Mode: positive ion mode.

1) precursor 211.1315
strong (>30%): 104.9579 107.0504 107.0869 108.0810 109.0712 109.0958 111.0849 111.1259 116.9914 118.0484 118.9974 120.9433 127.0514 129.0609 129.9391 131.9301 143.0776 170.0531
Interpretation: No formula scored well. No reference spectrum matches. RT 14.0 min.

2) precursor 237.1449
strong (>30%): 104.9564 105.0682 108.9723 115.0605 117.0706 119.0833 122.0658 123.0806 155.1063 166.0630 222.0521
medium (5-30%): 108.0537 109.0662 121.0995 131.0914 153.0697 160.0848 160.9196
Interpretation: No formula scored well. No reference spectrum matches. RT 14.0 min.

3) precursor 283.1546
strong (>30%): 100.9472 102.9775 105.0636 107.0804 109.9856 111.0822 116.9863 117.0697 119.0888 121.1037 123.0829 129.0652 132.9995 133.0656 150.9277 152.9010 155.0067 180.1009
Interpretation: Ion formula probably C15H23O5+. This scan alone may not settle the call. Much of the strong signal is not assigned to this ion. RT 14.0 min.

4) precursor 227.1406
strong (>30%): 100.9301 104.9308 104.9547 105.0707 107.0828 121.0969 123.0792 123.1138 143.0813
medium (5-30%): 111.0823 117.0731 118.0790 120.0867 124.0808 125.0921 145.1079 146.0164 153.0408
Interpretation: Small ions: 143.0813 C6H11N2O2+, 121.0969 C4H13N2O2+. No formula scored well. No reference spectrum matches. RT 14.1 min.

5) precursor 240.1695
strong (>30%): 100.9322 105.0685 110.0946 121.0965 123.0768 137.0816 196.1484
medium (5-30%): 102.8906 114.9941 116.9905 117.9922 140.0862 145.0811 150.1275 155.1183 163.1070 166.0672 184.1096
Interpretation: Small ions: 155.1183 C8H15N2O+, 150.1275 C10H16N+. No formula scored well. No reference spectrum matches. RT 14.1 min.

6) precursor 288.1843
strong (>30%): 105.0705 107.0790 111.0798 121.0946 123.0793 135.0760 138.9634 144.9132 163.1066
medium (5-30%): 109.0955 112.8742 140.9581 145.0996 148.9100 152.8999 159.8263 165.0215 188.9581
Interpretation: No formula scored well. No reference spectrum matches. RT 14.1 min.

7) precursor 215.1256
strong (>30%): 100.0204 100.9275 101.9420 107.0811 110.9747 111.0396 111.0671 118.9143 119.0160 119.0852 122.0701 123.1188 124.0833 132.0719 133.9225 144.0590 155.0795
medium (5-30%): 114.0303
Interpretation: Small ions: 111.0671 C4H7N4+. No formula scored well. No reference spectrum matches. RT 14.3 min.

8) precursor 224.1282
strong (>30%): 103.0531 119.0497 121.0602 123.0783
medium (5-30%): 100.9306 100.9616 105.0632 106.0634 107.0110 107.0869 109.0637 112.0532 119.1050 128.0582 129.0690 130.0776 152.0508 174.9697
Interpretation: Ion formula probably C12H18NO3+. RT 14.3 min.

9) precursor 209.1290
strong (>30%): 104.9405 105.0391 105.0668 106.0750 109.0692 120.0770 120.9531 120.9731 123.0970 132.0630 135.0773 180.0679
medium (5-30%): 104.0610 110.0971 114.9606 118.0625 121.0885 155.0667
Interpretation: The ion at 105.0668 would be the monomer if this is a proton-bound dimer. No formula scored well. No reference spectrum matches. RT 14.3 min.

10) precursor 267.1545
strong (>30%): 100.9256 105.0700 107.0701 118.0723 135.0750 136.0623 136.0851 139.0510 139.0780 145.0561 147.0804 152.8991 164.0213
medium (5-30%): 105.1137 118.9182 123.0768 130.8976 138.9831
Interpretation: Small ions: 107.0701 C4H11O3+, 105.1137 C3H13N4+, 105.0700 C8H9+. No formula scored well. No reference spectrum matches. RT 14.4 min.

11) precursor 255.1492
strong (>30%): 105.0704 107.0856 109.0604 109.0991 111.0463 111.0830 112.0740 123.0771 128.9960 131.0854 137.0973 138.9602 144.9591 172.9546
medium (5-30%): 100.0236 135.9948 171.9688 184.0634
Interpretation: Small ions: 131.0854 C10H11+, 107.0856 C8H11+, 105.0704 C8H9+. No formula scored well. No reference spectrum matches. RT 14.4 min.

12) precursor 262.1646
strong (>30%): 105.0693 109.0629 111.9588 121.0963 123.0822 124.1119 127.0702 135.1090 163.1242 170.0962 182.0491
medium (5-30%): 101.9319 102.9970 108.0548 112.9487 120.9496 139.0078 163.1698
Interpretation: Small ions: 124.1119 C8H14N+. No formula scored well. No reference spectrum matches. RT 14.4 min.

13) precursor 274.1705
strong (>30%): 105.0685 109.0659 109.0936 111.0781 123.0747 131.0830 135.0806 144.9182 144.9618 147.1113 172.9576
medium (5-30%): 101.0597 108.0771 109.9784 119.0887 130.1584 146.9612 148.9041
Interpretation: No formula scored well. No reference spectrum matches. RT 14.4 min.

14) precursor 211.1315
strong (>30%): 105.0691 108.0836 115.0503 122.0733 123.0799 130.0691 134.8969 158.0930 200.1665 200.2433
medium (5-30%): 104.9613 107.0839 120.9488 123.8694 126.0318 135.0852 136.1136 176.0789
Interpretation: Small ions: 158.0930 C6H12N3O2+. No formula scored well. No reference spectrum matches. RT 14.4 min.

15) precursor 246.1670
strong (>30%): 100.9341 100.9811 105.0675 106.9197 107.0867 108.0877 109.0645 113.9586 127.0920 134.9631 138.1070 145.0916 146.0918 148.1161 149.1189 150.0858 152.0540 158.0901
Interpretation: No formula scored well. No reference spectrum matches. RT 14.5 min.

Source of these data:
Listed for the study as a whole: rat, mouse
Acquired on: 6530 QTOF/MS
Preparation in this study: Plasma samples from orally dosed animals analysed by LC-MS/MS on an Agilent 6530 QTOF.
Sample metadata: material: plasma; time: 2 h
Title: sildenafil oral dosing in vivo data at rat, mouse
Tags: sildenafil, in vivo, oral dosing, rat, mouse
